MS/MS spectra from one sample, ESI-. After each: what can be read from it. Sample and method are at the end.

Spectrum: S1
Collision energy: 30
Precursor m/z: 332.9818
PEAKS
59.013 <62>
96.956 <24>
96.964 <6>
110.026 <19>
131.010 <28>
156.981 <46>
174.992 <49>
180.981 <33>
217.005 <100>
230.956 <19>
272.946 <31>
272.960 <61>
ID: Precursor loses C2H4O2 to 272.960. Fragments with one fitting formula: 59.013 C2H3O2-. Eluted at 4.2 min.

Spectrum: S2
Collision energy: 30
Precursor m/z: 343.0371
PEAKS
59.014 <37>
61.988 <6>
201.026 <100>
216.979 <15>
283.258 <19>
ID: Fragments with one fitting formula: 59.014 C2H3O2-. Eluted at 4.2 min.

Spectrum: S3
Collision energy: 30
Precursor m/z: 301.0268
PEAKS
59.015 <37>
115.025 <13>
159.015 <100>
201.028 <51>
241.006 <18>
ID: Precursor loses C2H4O2 to 241.006. Fragments with one fitting formula: 59.015 C2H3O2-. Eluted at 4.1 min.

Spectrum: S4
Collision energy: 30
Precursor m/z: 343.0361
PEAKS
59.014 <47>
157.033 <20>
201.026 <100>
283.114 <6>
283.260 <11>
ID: Fragments with one fitting formula: 59.014 C2H3O2-. Candidate ion formulas, none certain: C10H17O9P2-, score 0.22; C10H16ClN2O7S-, score 0.11; C11H11N4O7S-, score 0.10. Eluted at 4.1 min.

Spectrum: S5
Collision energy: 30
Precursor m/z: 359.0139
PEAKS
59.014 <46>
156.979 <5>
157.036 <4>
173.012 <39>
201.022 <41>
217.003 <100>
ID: Fragments with one fitting formula: 59.014 C2H3O2-. Candidate ion formulas, none certain: C10H15O10S2-, score 0.20. Eluted at 4.2 min.

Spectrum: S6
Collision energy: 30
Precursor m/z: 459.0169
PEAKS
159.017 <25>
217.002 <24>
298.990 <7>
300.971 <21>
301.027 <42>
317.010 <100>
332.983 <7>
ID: Likely inorganic or metal-containing ion. This scan alone may not settle the call. Eluted at 4.2 min.

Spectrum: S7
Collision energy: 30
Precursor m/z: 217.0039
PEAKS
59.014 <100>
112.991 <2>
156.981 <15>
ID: Fragments with one fitting formula: 59.014 C2H3O2-. Candidate ion formulas, none certain: C5H5N4O4S-, score 0.62; C4H11O6P2-, score 0.38. If right, neutral C5H6N4O4S, [M-H]-. Eluted at 4.2 min.

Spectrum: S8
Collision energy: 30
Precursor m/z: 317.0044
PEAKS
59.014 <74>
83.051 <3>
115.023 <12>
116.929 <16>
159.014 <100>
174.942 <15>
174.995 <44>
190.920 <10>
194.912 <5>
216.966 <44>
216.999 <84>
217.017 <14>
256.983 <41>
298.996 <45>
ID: Precursor loses H2O to 298.996, C2H4O2 to 256.983. Fragments with one fitting formula: 59.014 C2H3O2-. Candidate ion formulas, none certain: C14H9N2O3S2-, score 0.38. Eluted at 4.2 min.

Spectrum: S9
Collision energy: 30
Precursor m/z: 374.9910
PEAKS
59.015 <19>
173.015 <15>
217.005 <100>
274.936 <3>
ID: Fragments with one fitting formula: 59.015 C2H3O2-. Candidate ion formulas, none certain: C9H13O12P2-, score 0.32. Eluted at 4.2 min.

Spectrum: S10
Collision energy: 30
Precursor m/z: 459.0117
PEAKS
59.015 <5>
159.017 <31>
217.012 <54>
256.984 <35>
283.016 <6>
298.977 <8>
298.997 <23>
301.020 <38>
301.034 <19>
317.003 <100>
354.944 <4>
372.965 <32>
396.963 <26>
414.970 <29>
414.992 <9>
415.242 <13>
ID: Likely inorganic or metal-containing ion. This scan alone may not settle the call. Eluted at 4.2 min.

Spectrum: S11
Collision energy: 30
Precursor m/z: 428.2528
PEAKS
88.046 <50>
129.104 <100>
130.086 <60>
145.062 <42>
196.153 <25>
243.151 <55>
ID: Tentative composition C21H39N3O2PS-. This scan alone may not settle the call. Eluted at 4.1 min.

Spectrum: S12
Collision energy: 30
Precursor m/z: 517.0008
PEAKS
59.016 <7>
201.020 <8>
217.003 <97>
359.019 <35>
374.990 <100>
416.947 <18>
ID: Likely metal adduct ion. Eluted at 4.2 min.

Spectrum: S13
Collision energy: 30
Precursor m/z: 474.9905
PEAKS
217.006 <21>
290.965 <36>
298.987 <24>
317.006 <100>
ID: Likely inorganic or metal-containing ion. This scan alone may not settle the call. Eluted at 4.2 min.

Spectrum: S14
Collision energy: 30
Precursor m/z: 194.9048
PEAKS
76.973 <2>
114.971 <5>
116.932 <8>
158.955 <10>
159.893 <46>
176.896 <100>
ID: Likely inorganic or metal-containing ion. Eluted at 4.0 min.

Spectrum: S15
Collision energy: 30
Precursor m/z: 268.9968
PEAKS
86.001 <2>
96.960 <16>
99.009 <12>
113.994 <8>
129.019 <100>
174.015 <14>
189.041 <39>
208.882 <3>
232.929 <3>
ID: Ion C7H9O9S-, likely [M-H]- of C7H10O9S; structure open. Eluted at 4.0 min.
Peak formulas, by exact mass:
96.960 = HO4S-
99.009 = C4H3O3-
129.019 = C5H5O4-
189.041 = C7H9O6- loss of SO3
Structure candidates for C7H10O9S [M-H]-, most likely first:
13% COC1=C(OS(=O)(=O)O)C(=O)OC1C(O)CO (in silico)
8% COC1=C(OS(=O)(=O)O)C(C(O)CO)OC1=O (in silico)
79% other

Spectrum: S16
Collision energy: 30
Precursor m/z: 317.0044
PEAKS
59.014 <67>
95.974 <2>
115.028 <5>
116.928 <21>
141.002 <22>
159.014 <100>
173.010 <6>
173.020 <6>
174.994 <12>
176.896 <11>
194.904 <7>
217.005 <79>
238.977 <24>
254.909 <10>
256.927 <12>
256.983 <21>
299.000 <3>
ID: Precursor loses C2H4O2 to 256.983. Fragments with one fitting formula: 59.014 C2H3O2-. Eluted at 4.1 min.

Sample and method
Source given for the study: Galaxea fascicularis, Clavularia inflata
Mass spectrometer: ABI Sciex 6600 TripleTOF
Study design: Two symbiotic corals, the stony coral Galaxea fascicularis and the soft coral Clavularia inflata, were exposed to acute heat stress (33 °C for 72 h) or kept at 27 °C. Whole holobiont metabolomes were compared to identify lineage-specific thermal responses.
Sample metadata: time: 72 h; treatment: control (27 °C); method: HILIC, negative mode; material: whole coral holobiont; chromatography: HILIC; ACQUITY UPLC BEH Amide (100 x 2.1mm,1.7um)
Project: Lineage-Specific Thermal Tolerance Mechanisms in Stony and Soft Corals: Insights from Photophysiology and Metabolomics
